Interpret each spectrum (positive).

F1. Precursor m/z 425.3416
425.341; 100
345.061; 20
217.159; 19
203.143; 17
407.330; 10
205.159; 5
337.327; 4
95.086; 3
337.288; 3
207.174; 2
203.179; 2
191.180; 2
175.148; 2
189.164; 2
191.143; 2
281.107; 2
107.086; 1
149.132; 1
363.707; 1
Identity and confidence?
Ion C29H45O2+, likely [M+H]+ of C29H44O2; structure open. (p = 0.85). Elutes at 7.1 min.
Annotated peaks: m/z 95.086 C7H11+; m/z 107.086 C8H11+; m/z 149.132 C11H17+; m/z 175.148 C13H19+; m/z 189.164 C14H21+; m/z 191.143 C13H19O+; m/z 191.180 C14H23+; m/z 203.143 C14H19O+; m/z 203.179 C15H23+; m/z 205.159 C14H21O+; m/z 207.174 C14H23O+; m/z 217.159 C15H21O+; m/z 407.330 C29H43O+ (H2O lost); m/z 425.341 C29H45O2+ precursor
Ranked candidates for C29H44O2 [M+H]+: CC1(C)CCC2=C(C1)C1=CCC3C4(C)CCC(O)C(C)(C)C4CCC3(C)C1(C)CC2=O: 38%; CC1CC(=O)C2=C(C3=CCC4C5(C)CCC(O)C(C)(C)C5CCC4(C)C3(C)CC2)C1C: 8%; none of these: 54%

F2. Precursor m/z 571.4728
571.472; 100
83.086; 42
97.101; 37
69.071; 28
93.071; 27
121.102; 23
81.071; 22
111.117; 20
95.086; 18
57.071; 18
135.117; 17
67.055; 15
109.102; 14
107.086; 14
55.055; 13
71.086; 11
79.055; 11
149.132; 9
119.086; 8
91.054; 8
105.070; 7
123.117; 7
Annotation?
Best ion formula, uncertain: C37H63O4+. Elutes at 7.0 min.
Annotated peaks: m/z 55.055 C4H7+; m/z 57.071 C4H9+; m/z 67.055 C5H7+; m/z 69.071 C5H9+; m/z 71.086 C5H11+; m/z 79.055 C6H7+; m/z 81.071 C6H9+; m/z 83.086 C6H11+; m/z 91.054 C7H7+; m/z 93.071 C7H9+; m/z 95.086 C7H11+; m/z 97.101 C7H13+; m/z 105.070 C8H9+; m/z 107.086 C8H11+; m/z 109.102 C8H13+; m/z 111.117 C8H15+; m/z 119.086 C9H11+; m/z 121.102 C9H13+; m/z 123.117 C9H15+; m/z 135.117 C10H15+; m/z 149.132 C11H17+; m/z 571.472 C37H63O4+ precursor

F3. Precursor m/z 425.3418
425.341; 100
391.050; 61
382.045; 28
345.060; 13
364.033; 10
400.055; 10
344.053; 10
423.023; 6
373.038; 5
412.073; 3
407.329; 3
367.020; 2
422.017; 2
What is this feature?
Ion formula C29H45O2+; adduct and structure open. A better scan would help confirm this. Much of the strong signal is not assigned to this ion. Elutes at 6.9 min.

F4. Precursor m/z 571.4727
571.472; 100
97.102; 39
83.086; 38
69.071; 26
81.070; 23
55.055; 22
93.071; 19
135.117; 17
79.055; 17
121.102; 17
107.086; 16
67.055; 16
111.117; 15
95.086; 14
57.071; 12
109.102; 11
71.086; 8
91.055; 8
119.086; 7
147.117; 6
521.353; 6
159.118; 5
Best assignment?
Best ion formula, uncertain: C37H63O4+. Elutes at 7.0 min.
Annotated peaks: m/z 55.055 C4H7+; m/z 57.071 C4H9+; m/z 67.055 C5H7+; m/z 69.071 C5H9+; m/z 71.086 C5H11+; m/z 79.055 C6H7+; m/z 81.070 C6H9+; m/z 83.086 C6H11+; m/z 91.055 C7H7+; m/z 93.071 C7H9+; m/z 95.086 C7H11+; m/z 97.102 C7H13+; m/z 107.086 C8H11+; m/z 109.102 C8H13+; m/z 111.117 C8H15+; m/z 119.086 C9H11+; m/z 121.102 C9H13+; m/z 135.117 C10H15+; m/z 147.117 C11H15+; m/z 159.118 C12H15+; m/z 571.472 C37H63O4+ precursor

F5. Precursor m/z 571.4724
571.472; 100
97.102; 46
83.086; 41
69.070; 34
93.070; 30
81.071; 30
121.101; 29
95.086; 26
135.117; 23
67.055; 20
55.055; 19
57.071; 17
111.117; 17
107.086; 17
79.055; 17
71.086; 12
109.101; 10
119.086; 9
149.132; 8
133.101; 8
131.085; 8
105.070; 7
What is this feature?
Best ion formula, uncertain: C37H63O4+. Elutes at 7.1 min.
Annotated peaks: m/z 55.055 C4H7+; m/z 57.071 C4H9+; m/z 67.055 C5H7+; m/z 69.070 C5H9+; m/z 71.086 C5H11+; m/z 79.055 C6H7+; m/z 81.071 C6H9+; m/z 83.086 C6H11+; m/z 93.070 C7H9+; m/z 95.086 C7H11+; m/z 97.102 C7H13+; m/z 105.070 C8H9+; m/z 107.086 C8H11+; m/z 109.101 C8H13+; m/z 111.117 C8H15+; m/z 119.086 C9H11+; m/z 121.101 C9H13+; m/z 131.085 C10H11+; m/z 133.101 C10H13+; m/z 135.117 C10H15+; m/z 149.132 C11H17+; m/z 571.472 C37H63O4+ precursor

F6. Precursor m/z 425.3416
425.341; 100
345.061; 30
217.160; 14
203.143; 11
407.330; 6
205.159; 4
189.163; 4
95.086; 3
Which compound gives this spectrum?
Ion formula C29H45O2+; adduct and structure open. Possibly formed in the source. (p = 0.94). Elutes at 7.1 min.
Annotated peaks: m/z 95.086 C7H11+; m/z 203.143 C14H19O+; m/z 205.159 C14H21O+; m/z 217.160 C15H21O+; m/z 407.330 C29H43O+ (H2O lost); m/z 425.341 C29H45O2+ precursor

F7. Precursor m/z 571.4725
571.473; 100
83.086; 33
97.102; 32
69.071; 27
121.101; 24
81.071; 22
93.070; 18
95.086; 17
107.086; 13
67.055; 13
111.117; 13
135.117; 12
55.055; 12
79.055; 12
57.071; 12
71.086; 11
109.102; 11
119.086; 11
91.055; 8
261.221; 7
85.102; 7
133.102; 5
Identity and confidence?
Best ion formula, uncertain: C37H63O4+. Elutes at 7.1 min.
Annotated peaks: m/z 55.055 C4H7+; m/z 57.071 C4H9+; m/z 67.055 C5H7+; m/z 69.071 C5H9+; m/z 71.086 C5H11+; m/z 79.055 C6H7+; m/z 81.071 C6H9+; m/z 83.086 C6H11+; m/z 85.102 C6H13+; m/z 91.055 C7H7+; m/z 93.070 C7H9+; m/z 95.086 C7H11+; m/z 97.102 C7H13+; m/z 107.086 C8H11+; m/z 109.102 C8H13+; m/z 111.117 C8H15+; m/z 119.086 C9H11+; m/z 121.101 C9H13+; m/z 133.102 C10H13+; m/z 135.117 C10H15+; m/z 261.221 C18H29O+; m/z 571.473 C37H63O4+ precursor

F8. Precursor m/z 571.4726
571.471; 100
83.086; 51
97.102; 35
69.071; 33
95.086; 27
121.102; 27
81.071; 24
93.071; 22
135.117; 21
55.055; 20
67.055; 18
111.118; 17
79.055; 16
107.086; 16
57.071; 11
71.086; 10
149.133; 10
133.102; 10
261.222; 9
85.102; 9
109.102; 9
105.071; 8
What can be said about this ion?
Best ion formula, uncertain: C37H63O4+. Elutes at 7.0 min.
Annotated peaks: m/z 55.055 C4H7+; m/z 57.071 C4H9+; m/z 67.055 C5H7+; m/z 69.071 C5H9+; m/z 71.086 C5H11+; m/z 79.055 C6H7+; m/z 81.071 C6H9+; m/z 83.086 C6H11+; m/z 85.102 C6H13+; m/z 93.071 C7H9+; m/z 95.086 C7H11+; m/z 97.102 C7H13+; m/z 105.071 C8H9+; m/z 107.086 C8H11+; m/z 109.102 C8H13+; m/z 111.118 C8H15+; m/z 121.102 C9H13+; m/z 133.102 C10H13+; m/z 135.117 C10H15+; m/z 149.133 C11H17+; m/z 261.222 C18H29O+; m/z 571.471 C37H63O4+ precursor

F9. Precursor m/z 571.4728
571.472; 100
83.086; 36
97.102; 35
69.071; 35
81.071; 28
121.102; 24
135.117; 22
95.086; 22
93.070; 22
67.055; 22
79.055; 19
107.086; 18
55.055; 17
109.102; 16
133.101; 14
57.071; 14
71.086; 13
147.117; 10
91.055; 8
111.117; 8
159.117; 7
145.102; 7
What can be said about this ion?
Best ion formula, uncertain: C37H63O4+. Elutes at 7.0 min.
Annotated peaks: m/z 55.055 C4H7+; m/z 57.071 C4H9+; m/z 67.055 C5H7+; m/z 69.071 C5H9+; m/z 71.086 C5H11+; m/z 79.055 C6H7+; m/z 81.071 C6H9+; m/z 83.086 C6H11+; m/z 91.055 C7H7+; m/z 93.070 C7H9+; m/z 95.086 C7H11+; m/z 97.102 C7H13+; m/z 107.086 C8H11+; m/z 109.102 C8H13+; m/z 111.117 C8H15+; m/z 121.102 C9H13+; m/z 133.101 C10H13+; m/z 135.117 C10H15+; m/z 145.102 C11H13+; m/z 147.117 C11H15+; m/z 159.117 C12H15+; m/z 571.472 C37H63O4+ precursor

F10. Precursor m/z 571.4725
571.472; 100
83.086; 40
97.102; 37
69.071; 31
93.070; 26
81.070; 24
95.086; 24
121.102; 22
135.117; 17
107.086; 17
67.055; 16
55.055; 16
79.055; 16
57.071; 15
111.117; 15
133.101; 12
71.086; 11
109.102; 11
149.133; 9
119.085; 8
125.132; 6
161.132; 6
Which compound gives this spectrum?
Best ion formula, uncertain: C37H63O4+. Elutes at 7.1 min.
Annotated peaks: m/z 55.055 C4H7+; m/z 57.071 C4H9+; m/z 67.055 C5H7+; m/z 69.071 C5H9+; m/z 71.086 C5H11+; m/z 79.055 C6H7+; m/z 81.070 C6H9+; m/z 83.086 C6H11+; m/z 93.070 C7H9+; m/z 95.086 C7H11+; m/z 97.102 C7H13+; m/z 107.086 C8H11+; m/z 109.102 C8H13+; m/z 111.117 C8H15+; m/z 119.085 C9H11+; m/z 121.102 C9H13+; m/z 125.132 C9H17+; m/z 133.101 C10H13+; m/z 135.117 C10H15+; m/z 149.133 C11H17+; m/z 161.132 C12H17+; m/z 571.472 C37H63O4+ precursor

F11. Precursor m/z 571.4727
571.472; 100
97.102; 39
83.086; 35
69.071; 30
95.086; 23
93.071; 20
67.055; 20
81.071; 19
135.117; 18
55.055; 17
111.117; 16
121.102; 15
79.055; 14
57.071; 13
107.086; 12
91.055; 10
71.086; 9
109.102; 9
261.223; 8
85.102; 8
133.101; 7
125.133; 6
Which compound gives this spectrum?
Best ion formula, uncertain: C37H63O4+. Elutes at 7.0 min.
Annotated peaks: m/z 55.055 C4H7+; m/z 57.071 C4H9+; m/z 67.055 C5H7+; m/z 69.071 C5H9+; m/z 71.086 C5H11+; m/z 79.055 C6H7+; m/z 81.071 C6H9+; m/z 83.086 C6H11+; m/z 85.102 C6H13+; m/z 91.055 C7H7+; m/z 93.071 C7H9+; m/z 95.086 C7H11+; m/z 97.102 C7H13+; m/z 107.086 C8H11+; m/z 109.102 C8H13+; m/z 111.117 C8H15+; m/z 121.102 C9H13+; m/z 125.133 C9H17+; m/z 133.101 C10H13+; m/z 135.117 C10H15+; m/z 571.472 C37H63O4+ precursor

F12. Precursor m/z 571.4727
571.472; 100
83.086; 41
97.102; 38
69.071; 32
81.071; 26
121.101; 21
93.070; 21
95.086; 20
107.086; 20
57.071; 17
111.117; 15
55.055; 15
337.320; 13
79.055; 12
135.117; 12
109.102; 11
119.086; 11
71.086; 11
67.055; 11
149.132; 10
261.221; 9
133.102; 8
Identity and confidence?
Best ion formula, uncertain: C37H63O4+. Elutes at 7.0 min.
Annotated peaks: m/z 55.055 C4H7+; m/z 57.071 C4H9+; m/z 67.055 C5H7+; m/z 69.071 C5H9+; m/z 71.086 C5H11+; m/z 79.055 C6H7+; m/z 81.071 C6H9+; m/z 83.086 C6H11+; m/z 93.070 C7H9+; m/z 95.086 C7H11+; m/z 97.102 C7H13+; m/z 107.086 C8H11+; m/z 109.102 C8H13+; m/z 111.117 C8H15+; m/z 119.086 C9H11+; m/z 121.101 C9H13+; m/z 133.102 C10H13+; m/z 135.117 C10H15+; m/z 149.132 C11H17+; m/z 261.221 C18H29O+; m/z 571.472 C37H63O4+ precursor

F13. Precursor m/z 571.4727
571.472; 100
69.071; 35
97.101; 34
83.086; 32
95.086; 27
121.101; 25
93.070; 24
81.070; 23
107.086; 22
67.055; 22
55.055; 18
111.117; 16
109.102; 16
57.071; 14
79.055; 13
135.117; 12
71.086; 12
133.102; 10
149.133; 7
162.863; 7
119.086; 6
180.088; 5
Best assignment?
Best ion formula, uncertain: C37H63O4+. Elutes at 7.0 min.
Annotated peaks: m/z 55.055 C4H7+; m/z 57.071 C4H9+; m/z 67.055 C5H7+; m/z 69.071 C5H9+; m/z 71.086 C5H11+; m/z 79.055 C6H7+; m/z 81.070 C6H9+; m/z 83.086 C6H11+; m/z 93.070 C7H9+; m/z 95.086 C7H11+; m/z 97.101 C7H13+; m/z 107.086 C8H11+; m/z 109.102 C8H13+; m/z 111.117 C8H15+; m/z 119.086 C9H11+; m/z 121.101 C9H13+; m/z 133.102 C10H13+; m/z 135.117 C10H15+; m/z 149.133 C11H17+; m/z 571.472 C37H63O4+ precursor

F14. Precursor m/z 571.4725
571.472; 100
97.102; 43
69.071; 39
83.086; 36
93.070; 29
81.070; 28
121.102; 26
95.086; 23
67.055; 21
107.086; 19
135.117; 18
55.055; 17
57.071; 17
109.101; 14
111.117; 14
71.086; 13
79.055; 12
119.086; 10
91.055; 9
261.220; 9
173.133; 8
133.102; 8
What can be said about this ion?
Best ion formula, uncertain: C37H63O4+. Elutes at 7.1 min.
Annotated peaks: m/z 55.055 C4H7+; m/z 57.071 C4H9+; m/z 67.055 C5H7+; m/z 69.071 C5H9+; m/z 71.086 C5H11+; m/z 79.055 C6H7+; m/z 81.070 C6H9+; m/z 83.086 C6H11+; m/z 91.055 C7H7+; m/z 93.070 C7H9+; m/z 95.086 C7H11+; m/z 97.102 C7H13+; m/z 107.086 C8H11+; m/z 109.101 C8H13+; m/z 111.117 C8H15+; m/z 119.086 C9H11+; m/z 121.102 C9H13+; m/z 133.102 C10H13+; m/z 135.117 C10H15+; m/z 173.133 C13H17+; m/z 571.472 C37H63O4+ precursor

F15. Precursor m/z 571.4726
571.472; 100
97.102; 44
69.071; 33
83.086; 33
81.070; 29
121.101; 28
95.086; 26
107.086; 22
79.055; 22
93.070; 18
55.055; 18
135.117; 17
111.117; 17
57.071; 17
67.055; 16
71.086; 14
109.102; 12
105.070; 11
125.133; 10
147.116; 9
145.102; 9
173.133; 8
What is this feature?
Best ion formula, uncertain: C37H63O4+. Elutes at 7.0 min.
Annotated peaks: m/z 55.055 C4H7+; m/z 57.071 C4H9+; m/z 67.055 C5H7+; m/z 69.071 C5H9+; m/z 71.086 C5H11+; m/z 79.055 C6H7+; m/z 81.070 C6H9+; m/z 83.086 C6H11+; m/z 93.070 C7H9+; m/z 95.086 C7H11+; m/z 97.102 C7H13+; m/z 105.070 C8H9+; m/z 107.086 C8H11+; m/z 109.102 C8H13+; m/z 111.117 C8H15+; m/z 121.101 C9H13+; m/z 125.133 C9H17+; m/z 135.117 C10H15+; m/z 145.102 C11H13+; m/z 147.116 C11H15+; m/z 173.133 C13H17+; m/z 571.472 C37H63O4+ precursor

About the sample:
Organism: Neolitsea sericea
Instrument: Orbitrap Fusion
Sample: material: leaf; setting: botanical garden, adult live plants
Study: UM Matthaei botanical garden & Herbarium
